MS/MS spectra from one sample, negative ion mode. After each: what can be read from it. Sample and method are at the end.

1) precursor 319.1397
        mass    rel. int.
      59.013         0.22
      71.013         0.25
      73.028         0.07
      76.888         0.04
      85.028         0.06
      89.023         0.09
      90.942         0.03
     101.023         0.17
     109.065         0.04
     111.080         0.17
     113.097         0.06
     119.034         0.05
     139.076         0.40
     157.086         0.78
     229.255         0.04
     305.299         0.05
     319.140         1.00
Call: Losses from the precursor: C6H10O5 to 157.086, C6H12O6 to 139.076. Collision energy 27.5.

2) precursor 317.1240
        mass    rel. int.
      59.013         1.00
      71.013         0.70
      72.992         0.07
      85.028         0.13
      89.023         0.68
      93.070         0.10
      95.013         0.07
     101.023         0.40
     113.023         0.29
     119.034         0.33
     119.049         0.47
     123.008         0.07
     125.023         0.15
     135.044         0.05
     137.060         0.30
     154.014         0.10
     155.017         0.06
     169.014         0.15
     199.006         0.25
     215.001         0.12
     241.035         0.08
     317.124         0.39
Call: Ion formula probably C14H21O8-. The call may need more than this one scan. Collision energy 27.5.

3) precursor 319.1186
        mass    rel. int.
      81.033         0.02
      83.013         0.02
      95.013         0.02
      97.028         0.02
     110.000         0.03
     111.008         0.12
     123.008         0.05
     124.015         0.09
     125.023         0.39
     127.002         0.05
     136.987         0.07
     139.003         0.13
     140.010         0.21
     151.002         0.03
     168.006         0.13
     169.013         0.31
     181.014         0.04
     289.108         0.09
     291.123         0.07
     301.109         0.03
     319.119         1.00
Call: Ion formula C17H19O6-; adduct and structure open. Collision energy 27.5.

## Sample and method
Study organism: Triadica sebifera
Acquired on: Q Exactive
Dataset: Reference metabolome of Triadica sebifera, several tissues, redundant spectra removed
